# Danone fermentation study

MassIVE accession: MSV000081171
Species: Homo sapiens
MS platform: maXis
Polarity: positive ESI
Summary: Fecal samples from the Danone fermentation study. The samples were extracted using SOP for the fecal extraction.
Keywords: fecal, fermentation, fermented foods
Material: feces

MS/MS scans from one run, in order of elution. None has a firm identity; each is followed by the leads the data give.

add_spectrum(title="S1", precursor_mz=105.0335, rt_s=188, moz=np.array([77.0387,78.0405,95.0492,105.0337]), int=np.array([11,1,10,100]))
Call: Composition C7H5O+; not identified further. A better scan would help confirm this. Confidence 0.95.
Structure candidates for C7H4O [M+H]+, most likely first: bicyclo[2.2.1]hepta-1(6),3,5-trien-2-one, O=C1C=C2C=C=C1C2, p=8%; bicyclo[3.1.0]hexa-1,3,5-triene-2-carbaldehyde, O=Cc1ccc2cc1-2, p=5%; C=C1C=C=C=CC1=O, p=3%; other, p=84%
Peak assignments: 77.0387 C6H5+ loss of CO; 105.0337 C7H5O+ precursor

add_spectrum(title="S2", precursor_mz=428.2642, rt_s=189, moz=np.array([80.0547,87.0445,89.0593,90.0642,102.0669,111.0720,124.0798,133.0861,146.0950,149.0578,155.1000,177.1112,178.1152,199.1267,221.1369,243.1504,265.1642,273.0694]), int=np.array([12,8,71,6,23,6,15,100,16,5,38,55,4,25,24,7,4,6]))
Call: Tentative composition C22H38NO7+. A better scan would help confirm this. Confidence 0.81.
Peak assignments: 87.0445 C4H7O2+; 89.0593 C4H9O2+; 133.0861 C6H13O3+; 177.1112 C8H17O4+; 221.1369 C10H21O5+; 265.1642 C12H25O6+ loss of C10H13NO

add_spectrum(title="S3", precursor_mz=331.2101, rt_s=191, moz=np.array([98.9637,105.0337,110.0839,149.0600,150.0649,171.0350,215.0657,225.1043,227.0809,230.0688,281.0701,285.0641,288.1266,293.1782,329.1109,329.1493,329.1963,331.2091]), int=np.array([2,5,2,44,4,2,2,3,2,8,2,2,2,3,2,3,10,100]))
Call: Ranked ion formulas (unconfirmed): C17H31O6+ (score 0.09, explains 31%).

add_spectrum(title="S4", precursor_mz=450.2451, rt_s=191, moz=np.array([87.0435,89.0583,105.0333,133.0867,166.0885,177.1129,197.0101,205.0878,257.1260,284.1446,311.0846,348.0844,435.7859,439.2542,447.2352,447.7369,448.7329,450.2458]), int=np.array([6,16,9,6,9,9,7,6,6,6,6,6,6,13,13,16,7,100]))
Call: Tentative composition C22H37NNaO7+. Another ion of the same compound would help confirm this.

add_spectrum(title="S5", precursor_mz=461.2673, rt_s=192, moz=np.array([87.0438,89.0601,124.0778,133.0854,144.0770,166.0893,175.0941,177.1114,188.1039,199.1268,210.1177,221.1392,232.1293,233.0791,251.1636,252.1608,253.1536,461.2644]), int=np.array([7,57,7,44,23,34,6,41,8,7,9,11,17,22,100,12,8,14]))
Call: Tentative composition C25H37N2O6+. A better scan would help confirm this. Confidence 0.61.
Peak assignments: 87.0438 C4H7O2+; 251.1636 C15H23O3+; 252.1608 C17H20N2+•; 253.1536 C13H21N2O3+; 461.2644 C25H37N2O6+ precursor

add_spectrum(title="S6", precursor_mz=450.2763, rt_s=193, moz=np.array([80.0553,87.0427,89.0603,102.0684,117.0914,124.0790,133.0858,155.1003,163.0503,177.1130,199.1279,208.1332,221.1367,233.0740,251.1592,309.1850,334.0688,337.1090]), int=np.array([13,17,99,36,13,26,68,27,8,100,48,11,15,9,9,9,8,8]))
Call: Fragments with one fitting formula: 117.0914 C6H13O2+, 89.0603 C4H9O2+. Possible markers: 89.0603 (polyethylene glycol unit).

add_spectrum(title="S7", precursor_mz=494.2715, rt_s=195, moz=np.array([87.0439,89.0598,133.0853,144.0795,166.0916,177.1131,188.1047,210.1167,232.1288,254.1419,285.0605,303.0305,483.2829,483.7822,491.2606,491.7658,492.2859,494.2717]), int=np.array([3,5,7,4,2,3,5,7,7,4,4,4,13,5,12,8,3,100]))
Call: Tentative composition C24H41NNaO8+. Another ion of the same compound would help confirm this.

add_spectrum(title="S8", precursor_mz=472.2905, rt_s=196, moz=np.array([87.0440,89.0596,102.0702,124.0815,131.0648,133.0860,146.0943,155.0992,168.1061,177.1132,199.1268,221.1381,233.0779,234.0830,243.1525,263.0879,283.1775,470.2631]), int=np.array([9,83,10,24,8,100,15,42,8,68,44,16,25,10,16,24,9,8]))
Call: Composition C24H42NO8+; not identified further. A better scan would help confirm this.

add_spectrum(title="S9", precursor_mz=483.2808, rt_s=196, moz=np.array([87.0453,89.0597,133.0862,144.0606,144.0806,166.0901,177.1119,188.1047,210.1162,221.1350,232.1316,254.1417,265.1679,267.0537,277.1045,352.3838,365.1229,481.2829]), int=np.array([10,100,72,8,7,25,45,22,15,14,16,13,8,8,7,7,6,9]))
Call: Fragments with one fitting formula: 144.0806 C10H10N+, 133.0862 C6H13O3+, 89.0597 C4H9O2+. Possible markers: 133.0862 (polyethylene glycol unit), 89.0597 (polyethylene glycol unit).

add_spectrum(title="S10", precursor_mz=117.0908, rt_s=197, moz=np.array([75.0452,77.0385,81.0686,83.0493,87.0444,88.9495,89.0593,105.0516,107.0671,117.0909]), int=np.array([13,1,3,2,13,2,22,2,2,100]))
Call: C6H13O2+; most likely C6H12O2 as [M+H]+. No structure assigned. A better scan would help confirm this. Confidence 0.77.
Structure candidates for C6H12O2 [M+H]+, most likely first: Butyl acetate, CCCCOC(C)=O, p=34%; ethyl butanoate, CCCC(=O)OCC, p=17%; Ethyl isobutyrate, CCOC(=O)C(C)C, p=9%; other, p=40%
Peak assignments: 83.0493 C5H7O+ loss of CH6O; 87.0444 C4H7O2+ loss of C2H6; 89.0593 C4H9O2+ loss of C2H4; 117.0909 C6H13O2+ precursor

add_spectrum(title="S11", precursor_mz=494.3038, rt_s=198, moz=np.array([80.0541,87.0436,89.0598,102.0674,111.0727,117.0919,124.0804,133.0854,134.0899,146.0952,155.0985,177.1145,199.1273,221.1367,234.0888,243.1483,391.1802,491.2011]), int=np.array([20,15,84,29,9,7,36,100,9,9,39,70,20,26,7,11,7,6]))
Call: Fragments with one fitting formula: 89.0598 C4H9O2+, 87.0436 C4H7O2+. Possible markers: 89.0598 (polyethylene glycol unit).

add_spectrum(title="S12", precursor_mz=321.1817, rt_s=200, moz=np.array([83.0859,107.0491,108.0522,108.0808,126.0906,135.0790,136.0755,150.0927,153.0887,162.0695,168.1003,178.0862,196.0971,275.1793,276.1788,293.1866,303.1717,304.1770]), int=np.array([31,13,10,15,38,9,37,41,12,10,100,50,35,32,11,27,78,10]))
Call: Precursor loses H2O to 303.1717, CO to 293.1866. Fragments with one fitting formula: 108.0808 C7H10N+, 107.0491 C7H7O+, 83.0859 C6H11+.

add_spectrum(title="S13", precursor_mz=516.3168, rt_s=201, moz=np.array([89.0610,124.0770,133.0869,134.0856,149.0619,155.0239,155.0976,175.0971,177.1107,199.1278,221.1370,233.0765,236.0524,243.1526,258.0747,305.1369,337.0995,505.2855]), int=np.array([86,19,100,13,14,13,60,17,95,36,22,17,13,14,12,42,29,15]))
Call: Tentative composition C26H46NO9+. A better scan would help confirm this.

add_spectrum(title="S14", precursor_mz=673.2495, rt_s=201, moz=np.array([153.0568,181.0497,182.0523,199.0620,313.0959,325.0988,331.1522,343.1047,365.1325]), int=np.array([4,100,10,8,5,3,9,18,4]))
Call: C34H41O14+; most likely C34H40O14 as [M+H]+. No structure assigned. Likely class: Tannins. Confidence 0.85.
Peak assignments: 181.0497 C9H9O4+; 331.1522 C19H23O5+; 365.1325 C29H17+

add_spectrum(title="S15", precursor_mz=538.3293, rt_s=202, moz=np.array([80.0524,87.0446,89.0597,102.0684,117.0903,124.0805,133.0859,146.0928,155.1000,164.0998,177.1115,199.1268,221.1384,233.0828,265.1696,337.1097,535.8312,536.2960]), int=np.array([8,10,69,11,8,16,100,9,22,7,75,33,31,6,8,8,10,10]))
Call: Fragments with one fitting formula: 133.0859 C6H13O3+, 89.0597 C4H9O2+, 87.0446 C4H7O2+. Possible markers: 133.0859 (polyethylene glycol unit), 89.0597 (polyethylene glycol unit).

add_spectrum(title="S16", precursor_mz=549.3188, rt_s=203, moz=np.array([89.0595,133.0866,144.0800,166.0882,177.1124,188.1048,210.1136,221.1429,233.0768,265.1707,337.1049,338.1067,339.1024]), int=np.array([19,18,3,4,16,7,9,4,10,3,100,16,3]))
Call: Fragments with one fitting formula: 133.0866 C6H13O3+, 89.0595 C4H9O2+. Possible markers: 133.0866 (polyethylene glycol unit), 89.0595 (polyethylene glycol unit).

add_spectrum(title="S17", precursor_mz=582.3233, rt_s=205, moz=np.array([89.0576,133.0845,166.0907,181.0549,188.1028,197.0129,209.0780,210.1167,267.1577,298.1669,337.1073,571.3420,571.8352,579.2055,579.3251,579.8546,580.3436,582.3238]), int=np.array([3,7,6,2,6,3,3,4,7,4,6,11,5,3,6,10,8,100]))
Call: Tentative composition C28H49NNaO10+. Another ion of the same compound would help confirm this.

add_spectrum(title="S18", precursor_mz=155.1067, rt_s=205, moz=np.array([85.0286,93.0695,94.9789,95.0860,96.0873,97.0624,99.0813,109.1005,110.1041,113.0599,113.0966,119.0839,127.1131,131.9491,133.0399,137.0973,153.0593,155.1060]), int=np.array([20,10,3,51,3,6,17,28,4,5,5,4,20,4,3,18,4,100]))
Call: C9H15O2+; most likely C9H14O2 as [M+H]+. No structure assigned. Likely class: Lactones. A better scan would help confirm this. Confidence 0.92.
Structure candidates for C9H14O2 [M+H]+, most likely first: Octahydrocoumarin, trans-(-)-, O=C1CCC2CCCCC2O1, p=30%; 5-pent-1-enyloxolan-2-one, CCCC=CC1CCC(=O)O1, p=16%; 5-(3-methylbut-1-enyl)oxolan-2-one, CC(C)C=CC1CCC(=O)O1, p=4%; 5-(2,2-dimethylcyclopropyl)oxolan-2-one, CC1(C)CC1C1CCC(=O)O1, p=3%; other, p=47%
Peak assignments: 85.0286 C4H5O2+ loss of C5H10; 93.0695 C7H9+ loss of C2H6O2; 95.0860 C7H11+ loss of C2H4O2; 99.0813 C6H11O+ loss of C3H4O; 109.1005 C8H13+ loss of CH2O2; 113.0599 C6H9O2+ loss of C3H6; 113.0966 C7H13O+ loss of C2H2O; 155.1060 C9H15O2+ precursor

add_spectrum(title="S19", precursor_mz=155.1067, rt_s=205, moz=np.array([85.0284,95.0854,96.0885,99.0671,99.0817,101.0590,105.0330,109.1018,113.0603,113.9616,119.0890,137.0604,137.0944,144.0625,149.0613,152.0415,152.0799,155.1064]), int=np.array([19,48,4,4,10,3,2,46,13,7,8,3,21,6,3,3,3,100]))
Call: C9H15O2+; most likely C9H14O2 as [M+H]+. No structure assigned. A better scan would help confirm this. Confidence 0.93.
Peak assignments: 85.0284 C4H5O2+ loss of C5H10; 95.0854 C7H11+ loss of C2H4O2; 101.0590 C5H9O2+ loss of C4H6; 109.1018 C8H13+ loss of CH2O2; 113.0603 C6H9O2+ loss of C3H6; 155.1064 C9H15O2+ precursor

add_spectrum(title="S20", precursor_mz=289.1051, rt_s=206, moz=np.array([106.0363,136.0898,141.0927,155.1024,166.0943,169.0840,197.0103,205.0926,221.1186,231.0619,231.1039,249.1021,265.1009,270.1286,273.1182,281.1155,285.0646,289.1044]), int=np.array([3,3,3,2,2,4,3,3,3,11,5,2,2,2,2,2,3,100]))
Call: Tentative composition C14H18NaO5+.

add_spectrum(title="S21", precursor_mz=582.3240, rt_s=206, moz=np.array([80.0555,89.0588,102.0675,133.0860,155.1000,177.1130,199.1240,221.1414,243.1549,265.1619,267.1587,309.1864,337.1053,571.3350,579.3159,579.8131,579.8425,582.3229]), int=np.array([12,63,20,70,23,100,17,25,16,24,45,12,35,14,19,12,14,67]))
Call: Tentative composition C28H49NNaO10+. Another ion of the same compound would help confirm this. Confidence 0.80.
Peak assignments: 89.0588 C4H9O2+; 133.0860 C6H13O3+; 221.1414 C13H19NO2+•; 267.1587 C15H23O4+; 582.3229 C28H49NNaO10+ precursor

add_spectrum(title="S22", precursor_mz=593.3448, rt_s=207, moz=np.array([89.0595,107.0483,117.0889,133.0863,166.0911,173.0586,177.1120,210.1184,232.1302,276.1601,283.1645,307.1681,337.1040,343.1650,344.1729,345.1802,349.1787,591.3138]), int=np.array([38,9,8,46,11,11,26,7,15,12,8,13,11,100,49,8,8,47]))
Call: Fragments with one fitting formula: 133.0863 C6H13O3+, 89.0595 C4H9O2+. Possible markers: 133.0863 (polyethylene glycol unit), 89.0595 (polyethylene glycol unit).

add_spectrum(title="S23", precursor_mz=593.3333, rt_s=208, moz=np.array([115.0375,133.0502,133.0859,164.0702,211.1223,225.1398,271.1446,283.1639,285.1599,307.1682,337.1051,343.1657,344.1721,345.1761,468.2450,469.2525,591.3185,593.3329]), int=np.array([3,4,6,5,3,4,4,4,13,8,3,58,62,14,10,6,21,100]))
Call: C33H45N4O6+; most likely C33H44N4O6 as [M+H]+. No structure assigned. Likely class: Tetrapyrroles and derivatives. A better scan would help confirm this. Confidence 0.82.
Structure candidates for C33H44N4O6 [M+H]+, most likely first: CCC1=C(C)C(=O)NC1CC1=NC(=Cc2[nH]c(CC3NC(=O)C(CC)C3C)c(C)c2CCC(=O)O)C(CCC(=O)O)=C1C (in silico), p=10%; CCC=C(C)C(Cc1[nH]c(C=C2N=C(CC3NC(=O)C(C)=C3CC)C(C)=C2CCC(=O)O)c(CCC(=O)O)c1C)NC=O, p=3%; other, p=87%
Peak assignments: 164.0702 C9H10NO2+; 211.1223 C14H15N2+; 271.1446 C16H19N2O2+; 283.1639 C14H23N2O4+; 285.1599 C17H21N2O2+; 307.1682 C21H23O2+; 343.1657 C19H23N2O4+; 344.1721 C19H24N2O4+•; 593.3329 C33H45N4O6+ precursor

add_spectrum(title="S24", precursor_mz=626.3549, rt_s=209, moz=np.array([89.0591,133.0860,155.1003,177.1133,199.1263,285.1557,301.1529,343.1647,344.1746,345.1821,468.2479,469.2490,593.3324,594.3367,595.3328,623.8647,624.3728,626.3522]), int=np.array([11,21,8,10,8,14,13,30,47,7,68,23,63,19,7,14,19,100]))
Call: Tentative composition C30H53NNaO11+. Another ion of the same compound would help confirm this.

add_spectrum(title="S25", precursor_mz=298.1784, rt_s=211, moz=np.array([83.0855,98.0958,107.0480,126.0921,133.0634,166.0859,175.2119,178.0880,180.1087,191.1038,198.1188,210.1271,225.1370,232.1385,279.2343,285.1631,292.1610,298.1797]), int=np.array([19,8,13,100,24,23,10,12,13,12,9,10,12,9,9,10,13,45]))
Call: Tentative composition C17H25NNaO2+. A better scan would help confirm this. Confidence 0.72.
Structure candidates for C17H25NO2 [M+Na]+, most likely first: Menthyl anthranilate, CC1CCC(C(C)C)C(OC(=O)c2ccccc2N)C1, p=13%; other, p=87%
Peak assignments: 83.0855 C6H11+; 98.0958 C6H12N+; 126.0921 C7H12NO+ loss of C10H13NaO; 166.0859 C9H12NO2+ loss of C8H13Na; 191.1038 C10H16NaO2+ loss of C7H9N; 210.1271 C15H16N+ loss of C2H9NaO2; 298.1797 C17H25NNaO2+ precursor
